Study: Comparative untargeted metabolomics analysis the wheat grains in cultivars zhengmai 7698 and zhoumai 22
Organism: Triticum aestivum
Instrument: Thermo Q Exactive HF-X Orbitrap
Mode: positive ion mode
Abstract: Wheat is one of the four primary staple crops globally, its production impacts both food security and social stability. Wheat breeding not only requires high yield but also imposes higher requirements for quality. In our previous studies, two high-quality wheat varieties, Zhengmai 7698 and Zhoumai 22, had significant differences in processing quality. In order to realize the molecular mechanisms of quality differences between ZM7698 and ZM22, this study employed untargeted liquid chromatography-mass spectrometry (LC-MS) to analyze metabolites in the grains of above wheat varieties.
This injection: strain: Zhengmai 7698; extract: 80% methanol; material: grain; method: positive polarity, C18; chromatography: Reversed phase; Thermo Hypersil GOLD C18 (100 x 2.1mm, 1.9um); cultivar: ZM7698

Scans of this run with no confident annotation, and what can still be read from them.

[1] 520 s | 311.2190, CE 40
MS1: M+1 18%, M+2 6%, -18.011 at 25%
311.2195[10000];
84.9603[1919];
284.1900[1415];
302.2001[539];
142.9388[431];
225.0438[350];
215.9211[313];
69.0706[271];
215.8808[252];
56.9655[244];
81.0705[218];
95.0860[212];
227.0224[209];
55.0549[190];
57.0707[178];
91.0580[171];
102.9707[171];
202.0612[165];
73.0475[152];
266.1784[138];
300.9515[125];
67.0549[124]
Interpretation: Tentative composition C16H32NaO4+. This scan alone may not settle the call.

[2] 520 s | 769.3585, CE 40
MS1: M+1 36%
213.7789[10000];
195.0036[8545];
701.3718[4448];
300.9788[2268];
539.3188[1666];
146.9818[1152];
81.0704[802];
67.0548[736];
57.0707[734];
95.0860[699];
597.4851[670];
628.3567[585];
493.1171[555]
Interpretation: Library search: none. Formula: undetermined. Small ions: 95.0860 C7H11+, 81.0704 C6H9+, 67.0548 C5H7+, 57.0707 C4H9+.

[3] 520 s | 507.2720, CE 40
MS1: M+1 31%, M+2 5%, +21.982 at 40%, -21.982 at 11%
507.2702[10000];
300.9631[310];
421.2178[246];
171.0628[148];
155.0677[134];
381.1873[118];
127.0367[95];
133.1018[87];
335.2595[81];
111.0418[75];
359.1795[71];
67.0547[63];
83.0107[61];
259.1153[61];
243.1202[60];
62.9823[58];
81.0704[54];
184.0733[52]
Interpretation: Composition C24H44O9P+; not identified further. Another ion of the same compound would help confirm this.

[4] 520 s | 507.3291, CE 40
507.3356[10000] <precursor>;
421.2209[748] <C21H34NaO7+>;
300.9679[657];
155.0678[602] <C6H12NaO3+>;
171.0633[508] <C6H12NaO4+>;
127.0362[456] <C4H8NaO3+>;
381.1858[336];
359.1825[283];
62.9823[280];
83.0108[258] <C2H4NaO2+>;
243.1201[185] <C10H20NaO5+>;
335.2581[183];
111.0412[182] <C4H8NaO2+>;
67.0548[176] <C5H7+>;
184.0738[165] <C9H12O4+•>;
439.2572[155];
133.1013[148] <C10H13+>;
104.1070[141]
Interpretation: Tentative composition C27H48NaO7+. Confidence 0.51. The spectrum may be mixed.

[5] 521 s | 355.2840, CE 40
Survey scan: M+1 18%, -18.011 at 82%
91.0581[10000];
73.0475[9421];
285.0098[7401];
263.2373[5993] <C18H31O+>;
81.0705[5715] <C6H9+>;
95.0860[5031] <C7H11+>;
245.2267[4883] <C18H29+>;
67.0550[3984] <C5H7+>;
268.9785[3840];
337.2740[3189] <C21H37O3+>;
109.1016[2958] <C8H13+>;
355.2857[2827] <precursor>;
69.0706[2184] <C5H9+>;
121.1015[2072] <C9H13+>;
93.0704[1828] <C7H9+>;
55.0550[1726] <C4H7+>;
83.0862[1615] <C6H11+>;
123.1171[1518] <C9H15+>;
107.0859[1432] <C8H11+>;
133.1012[1248] <C10H13+>;
97.1016[1240] <C7H13+>;
286.0099[1229]
Interpretation: Composition C21H39O4+; not identified further. Confidence 0.92.

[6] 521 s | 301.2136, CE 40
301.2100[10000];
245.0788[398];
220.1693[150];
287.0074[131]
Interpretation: Tentative composition C18H30NaO2+. Another ion of the same compound would help confirm this. The spectrum may be mixed.

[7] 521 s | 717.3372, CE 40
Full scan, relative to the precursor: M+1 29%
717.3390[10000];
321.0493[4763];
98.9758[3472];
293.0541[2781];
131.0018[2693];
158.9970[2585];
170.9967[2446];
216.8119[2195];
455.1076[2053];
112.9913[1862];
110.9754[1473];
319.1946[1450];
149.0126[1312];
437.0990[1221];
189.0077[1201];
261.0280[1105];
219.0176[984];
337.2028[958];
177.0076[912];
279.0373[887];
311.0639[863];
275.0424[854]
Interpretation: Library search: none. Formula: undetermined.

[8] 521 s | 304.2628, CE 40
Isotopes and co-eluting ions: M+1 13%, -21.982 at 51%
304.2633[10000] <precursor>;
98.0605[897] <C5H8NO+>;
67.0550[888] <C5H7+>;
81.0705[719] <C6H9+>;
95.0860[600] <C7H11+>;
55.0551[427] <C4H7+>;
69.0706[332] <C5H9+>;
93.0705[314] <C7H9+>;
79.0548[304] <C6H7+>;
90.9774[295];
300.9515[290];
91.0548[231] <C7H7+>;
109.1018[223] <C8H13+>;
107.0861[217] <C8H11+>;
121.1010[172] <C9H13+>;
85.0524[146];
112.0756[128] <C6H10NO+>;
83.0860[106] <C6H11+>;
222.1861[102] <C14H24NO+>;
105.0700[88] <C8H9+>;
208.1704[81] <C13H22NO+>;
135.1169[81] <C10H15+>
Interpretation: Tentative composition C20H34NO+. Confidence 0.59.
Possible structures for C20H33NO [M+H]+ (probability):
- 12% CCC=CCC=CCC=CCCCCCCCC1=NCCO1 (in silico)
- 88% something else

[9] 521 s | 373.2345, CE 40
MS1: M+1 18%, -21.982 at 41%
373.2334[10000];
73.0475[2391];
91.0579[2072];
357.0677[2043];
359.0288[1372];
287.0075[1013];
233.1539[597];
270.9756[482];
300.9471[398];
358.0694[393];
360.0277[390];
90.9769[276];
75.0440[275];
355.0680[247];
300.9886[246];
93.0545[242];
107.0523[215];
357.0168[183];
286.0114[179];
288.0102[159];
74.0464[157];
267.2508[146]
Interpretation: Likely calcium adduct ion: CaC15H38N2O4Na+. Confidence 0.82.

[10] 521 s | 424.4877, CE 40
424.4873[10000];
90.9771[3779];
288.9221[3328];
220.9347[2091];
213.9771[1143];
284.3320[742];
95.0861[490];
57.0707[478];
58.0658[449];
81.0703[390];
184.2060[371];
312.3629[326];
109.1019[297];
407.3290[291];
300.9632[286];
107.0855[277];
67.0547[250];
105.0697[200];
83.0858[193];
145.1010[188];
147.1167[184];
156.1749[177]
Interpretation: C29H62N+; most likely C29H62N as [M]+. No structure assigned. Some main peaks are unassigned, so the spectrum may be mixed. The spectrum may be mixed.

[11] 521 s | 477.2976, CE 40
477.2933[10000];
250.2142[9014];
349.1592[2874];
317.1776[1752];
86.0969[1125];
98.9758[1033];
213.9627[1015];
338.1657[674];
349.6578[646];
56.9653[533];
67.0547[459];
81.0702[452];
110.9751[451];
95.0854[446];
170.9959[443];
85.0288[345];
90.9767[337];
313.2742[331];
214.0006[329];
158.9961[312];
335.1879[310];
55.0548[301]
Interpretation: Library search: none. Formula: undetermined. Small ions: 86.0969 C5H12N+, 81.0702 C6H9+, 67.0547 C5H7+. The spectrum may be mixed.

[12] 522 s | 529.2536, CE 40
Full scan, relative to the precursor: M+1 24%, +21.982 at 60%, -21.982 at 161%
529.2528[10000] <precursor>;
195.0033[3772] <C3H9NaO6P+>;
176.9924[1707] <C3H7NaO5P+>;
93.0705[791] <C7H9+>;
81.0704[763] <C6H9+>;
67.0549[760] <C5H7+>;
95.0861[717] <C7H11+>;
300.9746[705];
437.2057[686] <C21H35NaO6P+>;
335.2592[563] <C21H35O3+>;
511.2417[556];
79.0548[527] <C6H7+>;
375.2503[428] <C21H36NaO4+>;
392.8777[385];
497.3581[368];
269.0391[314];
121.1010[304] <C9H13+>;
90.9770[289];
69.0705[266] <C5H9+>;
107.0857[265] <C8H11+>;
91.0545[253] <C7H7+>;
109.1012[223] <C8H13+>
Interpretation: Likely the lipid LPG 18:3 (C24H43O9P, [M+Na]+). Confidence 0.71.

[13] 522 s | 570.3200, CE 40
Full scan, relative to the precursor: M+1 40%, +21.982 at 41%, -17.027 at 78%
76.0221[10000] <C2H6NS+>;
423.2675[3970] <C23H39N2O3S+>;
338.2511[3621] <C20H36NOS+>;
366.2459[2915] <C21H36NO2S+>;
162.0219[2061] <C5H8NO3S+>;
179.0485[1978] <C5H11N2O3S+>;
142.0321[1964] <C6H8NOS+>;
58.9957[1908] <C2H3S+>;
116.0167[1873] <C4H6NOS+>;
130.0500[1681] <C5H8NO3+>;
81.0705[1394] <C6H9+>;
67.0548[1186] <C5H7+>;
84.0451[1069] <C4H6NO+>;
95.0858[942] <C7H11+>;
441.2785[925] <C23H41N2O4S+>;
144.0113[901] <C5H6NO2S+>;
308.0905[833];
233.0591[768];
300.9431[627];
495.2890[549] <C26H43N2O5S+>;
170.0273[547] <C7H8NO2S+>;
109.1014[497] <C8H13+>
Interpretation: C28H48N3O7S+; most likely C28H47N3O7S as [M+H]+. No structure assigned. Confidence 0.73.
Possible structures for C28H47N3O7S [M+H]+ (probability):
- 13% CCCCCC=CCC=CCCCCCCCC(=O)SCC(NC(=O)CCC(N)C(=O)O)C(=O)NCC(=O)O
- 6% CCCCCC=CCC=CCCCCCCCC(=O)NC(CCC(=O)NC(CS)C(=O)NCC(=O)O)C(=O)O (in silico)
- 81% something else

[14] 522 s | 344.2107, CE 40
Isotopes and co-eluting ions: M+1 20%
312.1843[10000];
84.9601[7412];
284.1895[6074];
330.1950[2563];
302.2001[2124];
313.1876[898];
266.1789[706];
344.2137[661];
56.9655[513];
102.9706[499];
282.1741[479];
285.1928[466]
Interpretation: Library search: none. Formula: undetermined. Precursor loses CH4O to 312.1843, C2H2O to 302.2001, C2H4O2 to 284.1895.

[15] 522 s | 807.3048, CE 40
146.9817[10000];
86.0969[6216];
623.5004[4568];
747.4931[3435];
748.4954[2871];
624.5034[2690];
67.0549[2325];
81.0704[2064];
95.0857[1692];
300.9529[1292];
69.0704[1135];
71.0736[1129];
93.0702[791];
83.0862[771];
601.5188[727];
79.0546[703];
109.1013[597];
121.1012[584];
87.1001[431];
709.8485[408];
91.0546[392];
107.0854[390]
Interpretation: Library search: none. Formula: undetermined. Small ions: 121.1012 C9H13+, 109.1013 C8H13+, 95.0857 C7H11+, 93.0702 C7H9+, 86.0969 C5H12N+, 83.0862 C6H11+, 81.0704 C6H9+, 79.0546 C6H7+, 69.0704 C5H9+, 67.0549 C5H7+. Commonly read as 86.0969 (leucine or isoleucine immonium), though other structures fit. The spectrum may be mixed.
